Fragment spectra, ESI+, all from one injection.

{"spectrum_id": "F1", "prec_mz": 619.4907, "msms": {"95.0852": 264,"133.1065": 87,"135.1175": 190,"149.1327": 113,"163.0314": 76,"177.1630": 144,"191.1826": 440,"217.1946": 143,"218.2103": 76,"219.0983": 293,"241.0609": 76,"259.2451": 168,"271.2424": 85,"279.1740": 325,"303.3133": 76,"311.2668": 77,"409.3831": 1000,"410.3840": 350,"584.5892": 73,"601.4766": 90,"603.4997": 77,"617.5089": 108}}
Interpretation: Ion formula probably C38H67O6+. Retention 17.5 min.
Assigned peaks: 95.0852 C7H11+; 135.1175 C10H15+; 149.1327 C11H17+; 177.1630 C13H21+; 217.1946 C16H25+; 271.2424 C20H31+; 279.1740 C20H23O+; 409.3831 C30H49+; 601.4766 C38H65O5+ (H2O lost)

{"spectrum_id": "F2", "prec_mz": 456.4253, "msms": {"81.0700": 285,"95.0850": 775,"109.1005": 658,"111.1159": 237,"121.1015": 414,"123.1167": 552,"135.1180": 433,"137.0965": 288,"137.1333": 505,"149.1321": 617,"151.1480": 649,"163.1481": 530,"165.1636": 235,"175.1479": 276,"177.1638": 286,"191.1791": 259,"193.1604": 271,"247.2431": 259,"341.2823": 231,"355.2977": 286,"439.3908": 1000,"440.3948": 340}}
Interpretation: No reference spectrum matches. No formula scored well. Fragments with one fitting formula: 137.1333 C10H17+, 135.1180 C10H15+, 121.1015 C9H13+, 111.1159 C8H15+. Retention 17.3 min.

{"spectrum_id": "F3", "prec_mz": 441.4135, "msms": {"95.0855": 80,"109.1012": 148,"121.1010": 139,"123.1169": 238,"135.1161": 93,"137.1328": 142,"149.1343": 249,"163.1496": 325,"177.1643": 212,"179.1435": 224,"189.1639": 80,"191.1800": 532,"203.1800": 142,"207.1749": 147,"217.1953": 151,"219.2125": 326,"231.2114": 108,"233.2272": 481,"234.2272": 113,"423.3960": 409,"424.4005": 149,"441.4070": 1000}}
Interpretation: Ion formula probably C31H53O+. Retention 17.5 min.
Assigned peaks: 95.0855 C7H11+; 109.1012 C8H13+; 121.1010 C9H13+; 123.1169 C9H15+; 135.1161 C10H15+; 137.1328 C10H17+; 163.1496 C12H19+; 177.1643 C13H21+; 179.1435 C12H19O+; 189.1639 C14H21+; 191.1800 C14H23+; 203.1800 C15H23+; 207.1749 C14H23O+; 217.1953 C16H25+; 219.2125 C16H27+; 231.2114 C17H27+; 233.2272 C17H29+; 423.3960 C31H51+ (H2O lost); 441.4070 C31H53O+ precursor

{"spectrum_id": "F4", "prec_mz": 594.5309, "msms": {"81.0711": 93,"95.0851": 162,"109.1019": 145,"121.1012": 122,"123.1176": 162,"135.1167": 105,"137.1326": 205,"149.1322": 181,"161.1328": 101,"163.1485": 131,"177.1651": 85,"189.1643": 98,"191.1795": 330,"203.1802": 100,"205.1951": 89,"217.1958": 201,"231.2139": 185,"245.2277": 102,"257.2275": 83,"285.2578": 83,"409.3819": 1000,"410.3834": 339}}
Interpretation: Ion formula probably C40H68NO2+. This scan alone may not settle the call. Retention 17.4 min.
Assigned peaks: 81.0711 C6H9+; 95.0851 C7H11+; 109.1019 C8H13+; 121.1012 C9H13+; 123.1176 C9H15+; 135.1167 C10H15+; 137.1326 C10H17+; 149.1322 C11H17+; 161.1328 C12H17+; 163.1485 C12H19+; 177.1651 C13H21+; 189.1643 C14H21+; 191.1795 C14H23+; 203.1802 C15H23+; 205.1951 C15H25+; 217.1958 C16H25+; 245.2277 C18H29+; 257.2275 C19H29+; 285.2578 C21H33+; 409.3819 C30H49+

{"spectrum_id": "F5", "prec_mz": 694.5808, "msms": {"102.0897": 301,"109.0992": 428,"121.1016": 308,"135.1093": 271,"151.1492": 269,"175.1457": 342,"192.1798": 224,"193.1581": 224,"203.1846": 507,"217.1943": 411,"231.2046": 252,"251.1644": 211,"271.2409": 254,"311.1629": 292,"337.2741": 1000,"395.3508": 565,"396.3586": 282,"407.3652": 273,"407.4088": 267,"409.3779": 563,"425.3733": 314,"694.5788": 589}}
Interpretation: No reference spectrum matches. No formula scored well. Fragments with one fitting formula: 151.1492 C11H19+, 121.1016 C9H13+. Retention 17.4 min.

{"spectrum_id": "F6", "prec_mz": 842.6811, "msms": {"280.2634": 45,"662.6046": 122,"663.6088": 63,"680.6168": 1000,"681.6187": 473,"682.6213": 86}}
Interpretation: Ion formula probably C48H92NO10+. This scan alone may not settle the call. Retention 17.4 min.
Assigned peaks: 280.2634 C18H34NO+; 662.6046 C42H80NO4+; 663.6088 C46H79O2+; 680.6168 C42H82NO5+

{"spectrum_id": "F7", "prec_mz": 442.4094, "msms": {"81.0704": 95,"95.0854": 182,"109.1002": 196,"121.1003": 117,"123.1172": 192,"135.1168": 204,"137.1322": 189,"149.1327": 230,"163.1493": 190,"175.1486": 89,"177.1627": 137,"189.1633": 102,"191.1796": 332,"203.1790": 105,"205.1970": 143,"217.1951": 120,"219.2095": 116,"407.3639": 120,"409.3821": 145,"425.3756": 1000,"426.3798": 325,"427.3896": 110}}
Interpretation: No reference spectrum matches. Candidate ion formulas, none certain: C30H52NO+ 0.48. Fragments with one fitting formula: 163.1493 C12H19+, 149.1327 C11H17+, 123.1172 C9H15+, 81.0704 C6H9+. Retention 17.3 min.

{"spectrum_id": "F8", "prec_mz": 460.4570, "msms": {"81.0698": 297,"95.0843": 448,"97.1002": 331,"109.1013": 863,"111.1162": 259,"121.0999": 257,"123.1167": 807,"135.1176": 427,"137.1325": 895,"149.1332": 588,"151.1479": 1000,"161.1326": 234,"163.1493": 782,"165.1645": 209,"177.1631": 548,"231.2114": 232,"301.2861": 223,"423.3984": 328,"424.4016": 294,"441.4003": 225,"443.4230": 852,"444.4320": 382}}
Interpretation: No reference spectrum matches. No formula scored well. Fragments with one fitting formula: 165.1645 C12H21+, 163.1493 C12H19+, 149.1332 C11H17+, 135.1176 C10H15+, 111.1162 C8H15+, 97.1002 C7H13+. Retention 17.3 min.

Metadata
Source given for the study: eudicotyledons
Instrument: Maxis II q-TOF
Preparation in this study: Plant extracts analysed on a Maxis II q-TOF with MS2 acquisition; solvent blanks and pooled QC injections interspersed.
Material: stem
Study: Various plant parts
